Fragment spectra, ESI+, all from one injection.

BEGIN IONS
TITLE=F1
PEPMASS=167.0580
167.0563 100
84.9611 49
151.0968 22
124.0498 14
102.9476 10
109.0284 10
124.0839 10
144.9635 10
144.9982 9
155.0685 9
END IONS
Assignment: Small ions: 109.0284 C6H5O2+. No confident formula. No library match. It comes off at 0.9 min.

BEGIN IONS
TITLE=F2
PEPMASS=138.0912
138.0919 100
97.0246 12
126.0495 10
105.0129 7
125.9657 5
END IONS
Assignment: Ion formula C8H12NO+; adduct and structure open. It comes off at 1.8 min.

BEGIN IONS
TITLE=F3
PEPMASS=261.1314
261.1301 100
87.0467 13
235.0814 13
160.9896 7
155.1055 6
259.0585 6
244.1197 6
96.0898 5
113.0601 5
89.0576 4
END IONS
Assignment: Ion formula C10H22NaO6+; adduct and structure open. Another ion of the same compound would help confirm this. It comes off at 2.4 min.

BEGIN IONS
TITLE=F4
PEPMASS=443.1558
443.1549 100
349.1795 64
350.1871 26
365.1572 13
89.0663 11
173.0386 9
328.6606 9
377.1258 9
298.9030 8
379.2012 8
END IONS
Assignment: No confident formula. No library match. It comes off at 2.4 min.

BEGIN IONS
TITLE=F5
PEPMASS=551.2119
287.0995 100
288.1033 16
287.0630 12
507.1610 11 C24H26N3NaO8+•
239.0878 9
387.0965 7
415.0799 7
153.0913 7 C9H13O2+
279.1386 7 C19H19O2+
342.0823 7
END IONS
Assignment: [2M+Na]+ of C13H16N2O4, probably Phenylacetylglutamine, NC(=O)CCC(NC(=O)Cc1ccccc1)C(=O)O. Likely class: Carboxylic acids and derivatives. Another ion of the same compound would help confirm this. (p = 0.89). It comes off at 2.5 min.

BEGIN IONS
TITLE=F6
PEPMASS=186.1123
186.1128 100 C9H16NO3+ (precursor)
126.0909 84 C7H12NO+ loss of C2H4O2
127.0940 12
169.1247 9
120.9838 8
126.9700 7
163.0108 6
124.0324 6
93.0704 6 C7H9+ loss of C2H7NO3
100.9921 6
END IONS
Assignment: Ion C9H16NO3+, likely [M+H]+ of C9H15NO3; structure open. (p = 0.78). It comes off at 2.9 min.

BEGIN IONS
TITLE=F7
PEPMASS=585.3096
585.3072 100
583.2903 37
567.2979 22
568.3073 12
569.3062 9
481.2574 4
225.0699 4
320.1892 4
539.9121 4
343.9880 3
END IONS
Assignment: Losses from the precursor: H2O to 567.2979. No confident formula. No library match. It comes off at 3.0 min.

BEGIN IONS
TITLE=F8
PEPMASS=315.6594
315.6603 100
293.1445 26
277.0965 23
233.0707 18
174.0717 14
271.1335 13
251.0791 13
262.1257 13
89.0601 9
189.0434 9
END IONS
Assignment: Small ions: 89.0601 C4H9O2+. Commonly read as 89.0601 (polyethylene glycol unit), though other structures fit. No confident formula. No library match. It comes off at 3.2 min.

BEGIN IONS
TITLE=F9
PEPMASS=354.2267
273.1853 100 C18H25O2+ loss of CH7NO3
274.1895 33
291.1957 26 C18H27O3+ loss of CH5NO2
319.1886 24 C19H27O4+ loss of H2O + NH3
255.1744 24 C18H23O+ loss of CH9NO4
354.2276 19 C19H32NO5+ (precursor)
237.1677 14
320.1942 13
197.1309 13
213.1636 10 C16H21+
END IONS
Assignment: Ion C19H32NO5+, likely [M+NH4]+ of C19H28O5; structure open. (p = 0.80). It comes off at 4.3 min.

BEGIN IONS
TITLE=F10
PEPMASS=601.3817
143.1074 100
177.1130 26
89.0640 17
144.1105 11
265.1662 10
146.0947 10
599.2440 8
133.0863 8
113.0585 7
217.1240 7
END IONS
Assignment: Tentative composition C28H57O13+. This scan alone may not settle the call. It comes off at 4.5 min.

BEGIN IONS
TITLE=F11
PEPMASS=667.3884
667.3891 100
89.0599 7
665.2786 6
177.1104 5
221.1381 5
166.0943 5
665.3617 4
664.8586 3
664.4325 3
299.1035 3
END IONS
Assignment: Ion formula C30H60NaO14+; adduct and structure open. Another ion of the same compound would help confirm this. It comes off at 4.5 min.

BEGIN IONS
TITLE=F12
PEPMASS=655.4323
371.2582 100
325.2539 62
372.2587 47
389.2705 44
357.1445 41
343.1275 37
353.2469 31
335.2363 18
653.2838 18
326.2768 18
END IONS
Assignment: No confident formula. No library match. It comes off at 5.3 min.

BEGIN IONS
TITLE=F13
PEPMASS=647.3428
335.1677 100 C15H27O8+
336.1698 24
225.0070 24
89.0595 16 C4H9O2+
177.1182 15
415.1977 13 C20H31O9+
353.1801 12 C15H29O9+
644.0091 12
271.1843 10
520.0756 9
END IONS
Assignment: Tentative composition C35H51O11+. (p = 0.63). It comes off at 5.3 min.

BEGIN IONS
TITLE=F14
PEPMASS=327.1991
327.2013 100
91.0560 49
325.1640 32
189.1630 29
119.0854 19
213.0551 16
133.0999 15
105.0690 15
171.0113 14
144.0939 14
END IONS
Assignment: Small ions: 119.0854 C9H11+, 105.0690 C8H9+. No confident formula. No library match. It comes off at 5.5 min.

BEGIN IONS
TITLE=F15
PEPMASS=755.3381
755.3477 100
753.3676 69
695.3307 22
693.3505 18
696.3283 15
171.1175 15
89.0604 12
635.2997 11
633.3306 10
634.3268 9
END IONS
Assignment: Small ions: 171.1175 C13H15+, 89.0604 C4H9O2+. Commonly read as 89.0604 (polyethylene glycol unit), though other structures fit. No confident formula. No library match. It comes off at 5.8 min.

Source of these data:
Organism: Homo sapiens
Instrument: maXis impact HD
Preparation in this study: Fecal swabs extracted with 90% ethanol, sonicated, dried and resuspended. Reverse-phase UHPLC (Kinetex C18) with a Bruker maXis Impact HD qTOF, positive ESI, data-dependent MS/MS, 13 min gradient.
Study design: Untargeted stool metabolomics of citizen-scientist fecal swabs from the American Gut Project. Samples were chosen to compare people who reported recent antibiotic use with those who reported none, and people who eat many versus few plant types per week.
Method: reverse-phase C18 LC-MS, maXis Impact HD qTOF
Extract: 90% ethanol-water
Material: stool (fecal swab)
Dataset: American Gut Phase 1 - Metabolomics
